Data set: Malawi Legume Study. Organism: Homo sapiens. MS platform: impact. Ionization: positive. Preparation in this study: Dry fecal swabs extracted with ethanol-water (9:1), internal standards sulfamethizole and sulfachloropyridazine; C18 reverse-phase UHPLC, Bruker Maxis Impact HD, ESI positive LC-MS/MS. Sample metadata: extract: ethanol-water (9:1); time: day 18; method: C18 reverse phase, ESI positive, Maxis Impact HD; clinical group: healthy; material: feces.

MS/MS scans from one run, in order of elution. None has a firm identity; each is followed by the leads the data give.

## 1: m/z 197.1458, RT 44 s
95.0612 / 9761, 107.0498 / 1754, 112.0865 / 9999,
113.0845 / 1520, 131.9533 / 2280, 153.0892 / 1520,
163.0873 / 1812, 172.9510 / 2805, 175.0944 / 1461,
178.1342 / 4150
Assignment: No confident formula. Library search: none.

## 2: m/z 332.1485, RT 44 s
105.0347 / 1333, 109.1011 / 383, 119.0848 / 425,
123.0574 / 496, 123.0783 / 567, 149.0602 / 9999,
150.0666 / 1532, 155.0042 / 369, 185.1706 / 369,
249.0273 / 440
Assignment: Composition C18H22NO5+; not identified further. A better scan would help confirm this.
Structure candidates for C18H18O5 [M+NH4]+, most likely first: Diethylene glycol dibenzoate, O=C(OCCOCCOC(=O)c1ccccc1)c1ccccc1, p=30%; something else, p=70%
Assigned peaks: 149.0602 C9H9O2+ (loss of C9H13NO3); 119.0848 C9H11+; 105.0347 C7H5O+

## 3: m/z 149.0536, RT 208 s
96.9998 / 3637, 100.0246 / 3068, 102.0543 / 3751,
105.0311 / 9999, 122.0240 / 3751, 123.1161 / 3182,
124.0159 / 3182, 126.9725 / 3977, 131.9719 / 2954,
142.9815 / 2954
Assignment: Small ions: 102.0543 C4H8NO2+. No confident formula. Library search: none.

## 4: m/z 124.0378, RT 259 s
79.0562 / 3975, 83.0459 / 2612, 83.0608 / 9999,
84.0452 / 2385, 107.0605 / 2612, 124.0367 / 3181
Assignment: Small ions: 84.0452 C4H6NO+. Often a marker: 84.0452 (glutamate or glutamine fragment); isomers are possible. No confident formula. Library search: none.

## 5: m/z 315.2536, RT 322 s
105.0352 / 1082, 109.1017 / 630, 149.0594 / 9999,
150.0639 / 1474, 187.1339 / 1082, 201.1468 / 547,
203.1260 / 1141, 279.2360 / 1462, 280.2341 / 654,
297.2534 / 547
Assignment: Likely formula C18H34O4 ([M+H]+, ion C18H35O4+).

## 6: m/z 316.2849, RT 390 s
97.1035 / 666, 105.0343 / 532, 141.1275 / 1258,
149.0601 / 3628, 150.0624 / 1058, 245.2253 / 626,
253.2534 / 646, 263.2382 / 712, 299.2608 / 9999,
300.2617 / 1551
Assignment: Composition C18H38NO3+; not identified further. A better scan would help confirm this.

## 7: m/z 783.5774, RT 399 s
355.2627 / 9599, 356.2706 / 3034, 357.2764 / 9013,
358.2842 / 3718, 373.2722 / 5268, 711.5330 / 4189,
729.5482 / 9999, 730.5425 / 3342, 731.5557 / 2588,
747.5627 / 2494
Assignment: Tentative composition C48H79O8+.
Assigned peaks: 729.5482 C48H73O5+ (loss of 3 H2O); 711.5330 C48H71O4+ (loss of H8O4); 373.2722 C24H37O3+; 357.2764 C24H37O2+; 355.2627 C24H35O2+

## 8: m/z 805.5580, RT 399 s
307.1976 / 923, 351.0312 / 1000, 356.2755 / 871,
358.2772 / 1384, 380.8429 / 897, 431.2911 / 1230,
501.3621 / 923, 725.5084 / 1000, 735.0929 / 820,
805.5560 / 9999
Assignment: Tentative composition C48H78NaO8+. Another ion of the same compound would help confirm this.
